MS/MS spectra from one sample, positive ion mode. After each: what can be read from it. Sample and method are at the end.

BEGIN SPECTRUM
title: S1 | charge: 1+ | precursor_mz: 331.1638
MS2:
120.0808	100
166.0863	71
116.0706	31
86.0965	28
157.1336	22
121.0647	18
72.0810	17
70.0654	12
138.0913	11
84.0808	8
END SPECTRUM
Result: Best ion formula, uncertain: C18H23N2O4+. Class: Carboxylic acids and derivatives. Estimated probability 0.68. tR 0.5 min.
Assigned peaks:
70.0654 C4H8N+
72.0810 C4H10N+
84.0808 C5H10N+
86.0965 C5H12N+
116.0706 C5H10NO2+
120.0808 C8H10N+
121.0647 C8H9O+
138.0913 C8H12NO+
157.1336 C8H17N2O+
166.0863 C9H12NO2+

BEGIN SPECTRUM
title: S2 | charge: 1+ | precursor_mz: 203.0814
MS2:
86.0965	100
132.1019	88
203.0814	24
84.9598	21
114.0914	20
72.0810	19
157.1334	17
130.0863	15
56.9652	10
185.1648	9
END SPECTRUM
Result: Best ion formula, uncertain: C11H11N2O2+. Another ion of the same compound would help confirm this. Some main peaks are unassigned, so the spectrum may be mixed. tR 0.6 min.

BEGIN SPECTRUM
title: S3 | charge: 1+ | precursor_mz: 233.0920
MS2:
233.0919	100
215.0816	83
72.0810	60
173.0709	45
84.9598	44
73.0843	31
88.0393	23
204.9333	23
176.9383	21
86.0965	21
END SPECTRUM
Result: C12H13N2O3+; most likely C12H12N2O3 as [M+H]+. No structure assigned. tR 1.0 min.

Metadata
Sample origin: Homo sapiens
Acquired on: Q Exactive
Study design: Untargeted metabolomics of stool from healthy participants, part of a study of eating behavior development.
Sample: extract: ethanol-water (9:1); method: C18 RP-UHPLC, Q Exactive, positive mode; clinical group: healthy; material: stool
Dataset: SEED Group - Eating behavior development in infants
